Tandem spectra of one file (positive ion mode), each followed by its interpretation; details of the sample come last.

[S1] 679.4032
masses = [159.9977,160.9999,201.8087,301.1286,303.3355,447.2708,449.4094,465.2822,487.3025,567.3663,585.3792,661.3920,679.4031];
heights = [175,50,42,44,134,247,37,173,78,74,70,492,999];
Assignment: Tentatively Monensin B, COC(C(C)C(=O)O)C(C)C1OC2(CCC(C)(C3CCC(C)(C4OC(C5OC(O)(CO)C(C)CC5C)CC4C)O3)O2)CC(O)C1C or a related isomer (C35H60O11, [M+Na]+). Likely class: Fatty Acyls. RT = 12.4 min.
Peaks: 301.1286 C14H21O7+ | 465.2822 C24H42NaO7+ | 487.3025 C27H44NaO6+ (C8H16O5 lost) | 585.3792 C35H53O7+ (H7NaO4 lost) | 661.3920 C35H58NaO10+ (H2O lost) | 679.4031 precursor
Chance of each structure for C35H60O11 [M+Na]+: 0.40 Monensin B, COC(C(C)C(=O)O)C(C)C1OC2(CCC(C)(C3CCC(C)(C4OC(C5OC(O)(CO)C(C)CC5C)CC4C)O3)O2)CC(O)C1C | 0.60 not listed

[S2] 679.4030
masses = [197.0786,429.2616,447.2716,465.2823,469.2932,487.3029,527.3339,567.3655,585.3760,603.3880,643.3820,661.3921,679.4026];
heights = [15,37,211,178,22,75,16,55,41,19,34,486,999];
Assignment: Tentatively Monensin B, COC(C(C)C(=O)O)C(C)C1OC2(CCC(C)(C3CCC(C)(C4OC(C5OC(O)(CO)C(C)CC5C)CC4C)O3)O2)CC(O)C1C or a related isomer (C35H60O11, [M+Na]+). Likely class: Fatty Acyls. RT = 12.0 min.
Peaks: 429.2616 C24H38NaO5+ | 447.2716 C24H40NaO6+ | 465.2823 C24H42NaO7+ | 469.2932 C27H42NaO5+ | 487.3029 C27H44NaO6+ (C8H16O5 lost) | 585.3760 C33H54NaO7+ (C2H6O4 lost) | 661.3921 C35H58NaO10+ (H2O lost) | 679.4026 precursor
Chance of each structure for C35H60O11 [M+Na]+: 0.42 Monensin B, COC(C(C)C(=O)O)C(C)C1OC2(CCC(C)(C3CCC(C)(C4OC(C5OC(O)(CO)C(C)CC5C)CC4C)O3)O2)CC(O)C1C | 0.58 not listed

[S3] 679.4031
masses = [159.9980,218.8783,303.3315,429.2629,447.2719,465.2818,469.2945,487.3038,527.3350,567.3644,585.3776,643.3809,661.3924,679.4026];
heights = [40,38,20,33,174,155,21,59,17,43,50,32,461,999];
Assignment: Tentatively Monensin B, COC(C(C)C(=O)O)C(C)C1OC2(CCC(C)(C3CCC(C)(C4OC(C5OC(O)(CO)C(C)CC5C)CC4C)O3)O2)CC(O)C1C or a related isomer (C35H60O11, [M+Na]+). Likely class: Fatty Acyls. RT = 12.2 min.
Peaks: 429.2629 C24H38NaO5+ | 447.2719 C24H40NaO6+ | 465.2818 C24H42NaO7+ | 487.3038 C27H44NaO6+ (C8H16O5 lost) | 661.3924 C35H58NaO10+ (H2O lost) | 679.4026 precursor
Chance of each structure for C35H60O11 [M+Na]+: 0.42 Monensin B, COC(C(C)C(=O)O)C(C)C1OC2(CCC(C)(C3CCC(C)(C4OC(C5OC(O)(CO)C(C)CC5C)CC4C)O3)O2)CC(O)C1C | 0.58 not listed

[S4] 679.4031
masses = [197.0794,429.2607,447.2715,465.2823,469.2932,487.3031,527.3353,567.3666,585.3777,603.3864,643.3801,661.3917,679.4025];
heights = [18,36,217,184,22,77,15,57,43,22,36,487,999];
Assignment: Tentatively Monensin B, COC(C(C)C(=O)O)C(C)C1OC2(CCC(C)(C3CCC(C)(C4OC(C5OC(O)(CO)C(C)CC5C)CC4C)O3)O2)CC(O)C1C or a related isomer (C35H60O11, [M+Na]+). Likely class: Fatty Acyls. RT = 12.1 min.
Peaks: 429.2607 C24H38NaO5+ | 447.2715 C24H40NaO6+ | 465.2823 C24H42NaO7+ | 469.2932 C27H42NaO5+ | 487.3031 C27H44NaO6+ (C8H16O5 lost) | 603.3864 C33H56NaO8+ (C2H4O3 lost) | 661.3917 C35H58NaO10+ (H2O lost) | 679.4025 precursor
Chance of each structure for C35H60O11 [M+Na]+: 0.42 Monensin B, COC(C(C)C(=O)O)C(C)C1OC2(CCC(C)(C3CCC(C)(C4OC(C5OC(O)(CO)C(C)CC5C)CC4C)O3)O2)CC(O)C1C | 0.58 not listed

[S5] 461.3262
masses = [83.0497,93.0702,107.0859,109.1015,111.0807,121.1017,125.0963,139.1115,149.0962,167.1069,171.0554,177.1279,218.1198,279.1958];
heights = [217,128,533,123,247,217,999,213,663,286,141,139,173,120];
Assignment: Best ion formula, uncertain: C28H45O5+. RT = 12.4 min.
Peaks: 83.0497 C5H7O+ | 93.0702 C7H9+ | 107.0859 C8H11+ | 109.1015 C8H13+ | 111.0807 C7H11O+ | 121.1017 C9H13+ | 125.0963 C8H13O+ | 139.1115 C9H15O+ | 149.0962 C10H13O+ | 167.1069 C10H15O2+ | 177.1279 C12H17O+ | 279.1958 C17H27O3+ (C11H18O2 lost)

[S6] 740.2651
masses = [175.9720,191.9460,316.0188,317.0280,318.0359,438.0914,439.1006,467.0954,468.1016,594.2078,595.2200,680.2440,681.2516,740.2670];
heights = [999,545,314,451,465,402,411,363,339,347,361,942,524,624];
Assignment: Losses from the precursor: C2H4O2 to 680.2440, C6H10O4 to 594.2078. RT = 12.4 min

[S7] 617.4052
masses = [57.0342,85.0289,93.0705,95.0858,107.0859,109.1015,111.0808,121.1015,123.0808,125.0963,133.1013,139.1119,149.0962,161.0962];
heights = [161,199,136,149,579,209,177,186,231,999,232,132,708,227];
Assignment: Best ion formula, uncertain: C36H57O8+. RT = 12.2 min.
Peaks: 57.0342 C3H5O+ | 85.0289 C4H5O2+ | 93.0705 C7H9+ | 95.0858 C7H11+ | 107.0859 C8H11+ | 109.1015 C8H13+ | 111.0808 C7H11O+ | 121.1015 C9H13+ | 123.0808 C8H11O+ | 125.0963 C8H13O+ | 133.1013 C10H13+ | 139.1119 C9H15O+ | 149.0962 C10H13O+ | 161.0962 C11H13O+

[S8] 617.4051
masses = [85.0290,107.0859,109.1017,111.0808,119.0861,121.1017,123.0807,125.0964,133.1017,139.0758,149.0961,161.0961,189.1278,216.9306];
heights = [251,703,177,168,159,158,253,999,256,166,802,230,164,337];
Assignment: Best ion formula, uncertain: C36H57O8+. RT = 12.4 min.
Peaks: 85.0290 C4H5O2+ | 107.0859 C8H11+ | 109.1017 C8H13+ | 111.0808 C7H11O+ | 119.0861 C9H11+ | 121.1017 C9H13+ | 123.0807 C8H11O+ | 125.0964 C8H13O+ | 133.1017 C10H13+ | 139.0758 C8H11O2+ | 149.0961 C10H13O+ | 161.0961 C11H13O+ | 189.1278 C13H17O+

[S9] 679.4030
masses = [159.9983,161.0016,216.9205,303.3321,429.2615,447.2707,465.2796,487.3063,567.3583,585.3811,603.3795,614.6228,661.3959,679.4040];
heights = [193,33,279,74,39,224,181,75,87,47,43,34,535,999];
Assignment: The ion is C35H60NaO11+. A better scan would help confirm this. RT = 12.5 min

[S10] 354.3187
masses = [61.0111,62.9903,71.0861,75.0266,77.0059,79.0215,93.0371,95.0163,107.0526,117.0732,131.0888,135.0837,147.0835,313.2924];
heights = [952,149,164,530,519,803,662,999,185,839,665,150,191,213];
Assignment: By mass alone: 71.0861 C5H11+. RT = 12.4 min

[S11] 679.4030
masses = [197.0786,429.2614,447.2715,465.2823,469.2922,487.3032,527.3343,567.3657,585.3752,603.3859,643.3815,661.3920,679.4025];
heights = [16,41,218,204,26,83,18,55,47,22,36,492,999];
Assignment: Tentatively Monensin B, COC(C(C)C(=O)O)C(C)C1OC2(CCC(C)(C3CCC(C)(C4OC(C5OC(O)(CO)C(C)CC5C)CC4C)O3)O2)CC(O)C1C or a related isomer (C35H60O11, [M+Na]+). Likely class: Fatty Acyls. RT = 11.9 min.
Peaks: 429.2614 C24H38NaO5+ | 447.2715 C24H40NaO6+ | 465.2823 C24H42NaO7+ | 469.2922 C27H42NaO5+ | 487.3032 C27H44NaO6+ (C8H16O5 lost) | 585.3752 C33H54NaO7+ (C2H6O4 lost) | 603.3859 C33H56NaO8+ (C2H4O3 lost) | 661.3920 C35H58NaO10+ (H2O lost) | 679.4025 precursor
Chance of each structure for C35H60O11 [M+Na]+: 0.42 Monensin B, COC(C(C)C(=O)O)C(C)C1OC2(CCC(C)(C3CCC(C)(C4OC(C5OC(O)(CO)C(C)CC5C)CC4C)O3)O2)CC(O)C1C | 0.58 not listed

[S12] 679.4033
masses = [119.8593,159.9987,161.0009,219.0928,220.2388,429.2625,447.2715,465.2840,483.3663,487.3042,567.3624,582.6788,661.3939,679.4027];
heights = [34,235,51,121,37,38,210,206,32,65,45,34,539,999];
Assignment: Tentatively Monensin B, COC(C(C)C(=O)O)C(C)C1OC2(CCC(C)(C3CCC(C)(C4OC(C5OC(O)(CO)C(C)CC5C)CC4C)O3)O2)CC(O)C1C or a related isomer (C35H60O11, [M+Na]+). Likely class: Fatty Acyls. RT = 12.6 min.
Peaks: 429.2625 C24H38NaO5+ | 447.2715 C24H40NaO6+ | 483.3663 C26H52NaO6+ (C9H8O5 lost) | 487.3042 C27H44NaO6+ (C8H16O5 lost) | 661.3939 C35H58NaO10+ (H2O lost) | 679.4027 precursor
Chance of each structure for C35H60O11 [M+Na]+: 0.42 Monensin B, COC(C(C)C(=O)O)C(C)C1OC2(CCC(C)(C3CCC(C)(C4OC(C5OC(O)(CO)C(C)CC5C)CC4C)O3)O2)CC(O)C1C | 0.58 not listed

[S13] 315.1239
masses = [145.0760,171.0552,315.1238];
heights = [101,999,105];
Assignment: Ion C19H15N4O+, likely [M+H]+ of C19H14N4O; structure open. RT = 12.5 min.
Peaks: 145.0760 C9H9N2+ (C10H6N2O lost) | 171.0552 C10H7N2O+ (C9H8N2 lost) | 315.1238 precursor
Chance of each structure for C19H14N4O [M+H]+: 0.27 1,3-di(quinolin-6-yl)urea, O=C(Nc1ccc2ncccc2c1)Nc1ccc2ncccc2c1 | 0.07 1,3-di(quinolin-8-yl)urea, O=C(Nc1cccc2cccnc12)Nc1cccc2cccnc12 | 0.04 1,3-di(isoquinolin-5-yl)urea, O=C(Nc1cccc2cnccc12)Nc1cccc2cnccc12 | 0.03 1,3-di(quinolin-5-yl)urea, O=C(Nc1cccc2ncccc12)Nc1cccc2ncccc12 | 0.59 not listed

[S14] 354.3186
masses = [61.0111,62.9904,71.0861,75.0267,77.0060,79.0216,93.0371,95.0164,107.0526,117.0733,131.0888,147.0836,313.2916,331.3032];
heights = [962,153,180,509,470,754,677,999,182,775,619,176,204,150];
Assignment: No confident match or formula. RT = 12.0 min

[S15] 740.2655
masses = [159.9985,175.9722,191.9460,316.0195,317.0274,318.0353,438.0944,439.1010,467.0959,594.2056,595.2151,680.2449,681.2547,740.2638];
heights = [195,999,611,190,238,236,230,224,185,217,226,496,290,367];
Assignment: Losses from the precursor: C2H4O2 to 680.2449. RT = 12.2 min

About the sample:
MS platform: Q Exactive HF
Preparation in this study: Mixture of known natural product standards analysed on a Q Exactive HF with DDA MS/MS or all-ion fragmentation.
This injection: method: data dependent acquisition MS/MS (DDA), Q Exactive HF; material: mixture of known natural products; run type: standard
Data set: DDA MS/MS and AIF of a mixture of known Natural Products.
